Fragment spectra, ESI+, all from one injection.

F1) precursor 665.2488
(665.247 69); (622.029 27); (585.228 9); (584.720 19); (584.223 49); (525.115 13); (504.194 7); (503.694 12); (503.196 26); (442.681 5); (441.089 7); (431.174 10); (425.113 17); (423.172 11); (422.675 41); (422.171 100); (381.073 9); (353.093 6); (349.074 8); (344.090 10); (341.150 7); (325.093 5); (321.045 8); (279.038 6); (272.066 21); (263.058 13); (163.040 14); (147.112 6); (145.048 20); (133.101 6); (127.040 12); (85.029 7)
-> Precursor loses C6H10O5 to 503.196. Low-mass fragments fit 133.101 C10H13+, 127.040 C6H7O3+, 85.029 C4H5O2+. No formula scored well. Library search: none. Eluted at 4.7 min.

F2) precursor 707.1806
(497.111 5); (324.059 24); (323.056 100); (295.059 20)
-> Likely formula C32H34O18 ([M+H]+, ion C32H35O18+). Eluted at 3.4 min.
Ranked candidates for C32H34O18 [M+H]+: O=C(C=Cc1cc(O)c2c(c1)C(C(=O)OC1CC(O)(C(=O)O)CC(O)C1O)C(c1ccc(O)c(O)c1)O2)OC1CC(O)(C(=O)O)CC(O)C1O, p=0.15; O=C(OC1CC(O)(C(=O)O)CC(O)C1O)C1=Cc2cc(O)c(O)cc2C(c2ccc(O)c(O)c2)C1C(=O)OC1CC(O)(C(=O)O)CC(O)C1O, p=0.14; O=C(C=Cc1cc(O)c(O)c(-c2cc(C=CC(=O)OC3CC(O)(C(=O)O)CC(O)C3O)cc(O)c2O)c1)OC1CC(O)(C(=O)O)CC(O)C1O, p=0.09; O=C(C=Cc1ccc(O)c2c1C(C(=O)OC1CC(O)(C(=O)O)CC(O)C1O)C(c1ccc(O)c(O)c1)O2)OC1CC(O)(C(=O)O)CC(O)C1O, p=0.07; O=C(C=Cc1cc(O)c(O)cc1-c1cc(O)c(O)cc1C=CC(=O)OC1CC(O)(C(=O)O)CC(O)C1O)OC1CC(O)(C(=O)O)CC(O)C1O, p=0.07; not listed, p=0.48
Assigned peaks: 497.111 C25H21O11+; 323.056 C18H11O6+

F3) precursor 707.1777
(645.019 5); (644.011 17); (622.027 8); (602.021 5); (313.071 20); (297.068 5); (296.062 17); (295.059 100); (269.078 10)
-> [M+H]+ of C32H34O18; a weak lead is O=C(OC1CC(O)(C(=O)O)CC(O)C1O)C1=Cc2cc(O)c(O)cc2C(c2ccc(O)c(O)c2)C1C(=O)OC1CC(O)(C(=O)O)CC(O)C1O or something close to it. Eluted at 2.5 min.
Ranked candidates for C32H34O18 [M+H]+: O=C(OC1CC(O)(C(=O)O)CC(O)C1O)C1=Cc2cc(O)c(O)cc2C(c2ccc(O)c(O)c2)C1C(=O)OC1CC(O)(C(=O)O)CC(O)C1O, p=0.31; O=C(C=Cc1cc(O)c2c(c1)C(c1ccc(O)c(O)c1)C(C(=O)OC1CC(O)(C(=O)O)CC(O)C1O)O2)OC1CC(O)(C(=O)O)CC(O)C1O, p=0.04; O=C(C=Cc1ccc(O)c2c1C(C(=O)OC1CC(O)(C(=O)O)CC(O)C1O)C(c1ccc(O)c(O)c1)O2)OC1CC(O)(C(=O)O)CC(O)C1O, p=0.04; O=C(C=Cc1cc(O)c2c(c1)C(C(=O)OC1CC(O)(C(=O)O)CC(O)C1O)C(c1ccc(O)c(O)c1)O2)OC1CC(O)(C(=O)O)CC(O)C1O, p=0.03; not listed, p=0.58
Assigned peaks: 313.071 C17H13O6+; 295.059 C17H11O5+

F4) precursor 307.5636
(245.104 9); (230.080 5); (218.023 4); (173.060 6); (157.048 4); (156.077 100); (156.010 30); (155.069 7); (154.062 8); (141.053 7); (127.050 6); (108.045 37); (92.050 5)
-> No formula scored well. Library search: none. Eluted at 4.3 min.

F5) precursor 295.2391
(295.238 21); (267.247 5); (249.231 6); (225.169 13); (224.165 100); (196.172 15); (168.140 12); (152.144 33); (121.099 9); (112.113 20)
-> Low-mass fragments fit 152.144 C10H18N+, 112.113 C7H14N+. Candidate ion formulas, none certain: C17H31N2O2+ 0.46. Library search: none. Eluted at 3.5 min.

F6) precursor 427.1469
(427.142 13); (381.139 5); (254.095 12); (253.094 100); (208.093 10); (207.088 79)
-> Candidate ion formulas, none certain: C17H23N4O9+ 0.44. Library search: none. Eluted at 2.8 min.

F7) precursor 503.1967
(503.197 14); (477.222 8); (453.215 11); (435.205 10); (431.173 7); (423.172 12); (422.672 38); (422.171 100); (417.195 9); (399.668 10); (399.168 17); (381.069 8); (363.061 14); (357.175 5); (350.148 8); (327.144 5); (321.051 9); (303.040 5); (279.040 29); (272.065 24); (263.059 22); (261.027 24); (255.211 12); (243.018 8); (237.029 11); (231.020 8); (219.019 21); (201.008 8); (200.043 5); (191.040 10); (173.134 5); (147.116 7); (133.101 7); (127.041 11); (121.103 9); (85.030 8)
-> Low-mass fragments fit 173.134 C13H17+, 133.101 C10H13+. No formula scored well. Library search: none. Eluted at 4.8 min.

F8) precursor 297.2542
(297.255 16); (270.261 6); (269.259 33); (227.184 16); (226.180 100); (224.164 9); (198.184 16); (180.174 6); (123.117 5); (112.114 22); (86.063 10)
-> Precursor loses CO to 269.259. Low-mass fragments fit 123.117 C9H15+. Candidate ion formulas, none certain: C17H33N2O2+ 0.33. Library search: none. Eluted at 3.7 min.

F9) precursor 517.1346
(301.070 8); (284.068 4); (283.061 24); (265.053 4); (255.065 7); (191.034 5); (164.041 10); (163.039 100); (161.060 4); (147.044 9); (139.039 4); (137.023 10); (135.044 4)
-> [M+H]+ of C25H24O12; a weak lead is Isochlorogenic acid A, O=C(C=Cc1ccc(O)c(O)c1)OC1CC(O)(C(=O)O)CC(OC(=O)C=Cc2ccc(O)c(O)c2)C1O or something close to it. Eluted at 3.6 min.
Ranked candidates for C25H24O12 [M+H]+: Isochlorogenic acid A, O=C(C=Cc1ccc(O)c(O)c1)OC1CC(O)(C(=O)O)CC(OC(=O)C=Cc2ccc(O)c(O)c2)C1O, p=0.12; O=C(O)C1(O)CC(O)C(O)(C(=O)C=Cc2ccc(O)c(O)c2)C(O)(C(=O)C=Cc2ccc(O)c(O)c2)C1, p=0.12; Cynarin, O=C(C=Cc1ccc(O)c(O)c1)OC1CC(OC(=O)C=Cc2ccc(O)c(O)c2)(C(=O)O)CC(O)C1O, p=0.07; 3,4-di-O-caffeoylquinic acid, O=C(C=Cc1ccc(O)c(O)c1)OC1CC(O)(C(=O)O)CC(O)C1OC(=O)C=Cc1ccc(O)c(O)c1, p=0.07; O=C(C=Cc1ccc(O)c(O)c1)C1C(O)C(O)(C(=O)C=Cc2ccc(O)c(O)c2)C(O)CC1(O)C(=O)O, p=0.06; not listed, p=0.56
Assigned peaks: 301.070 C16H13O6+; 283.061 C16H11O5+; 255.065 C15H11O4+; 191.034 C10H7O4+; 163.039 C9H7O3+; 161.060 C10H9O2+; 147.044 C9H7O2+; 139.039 C7H7O3+; 135.044 C8H7O2+

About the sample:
Source given for the study: food fermentation metagenome
Instrument: maXis
Preparation in this study: Standard ethanol extraction; C18 reversed-phase UHPLC; Bruker maXis Impact QTOF, positive mode data-dependent MS/MS.
Sample: extract: ethanol; beverage type: tea; material: Guayusa Tea; unsweetened guava; Runa; method: C18 UHPLC, positive mode, maXis Impact
Data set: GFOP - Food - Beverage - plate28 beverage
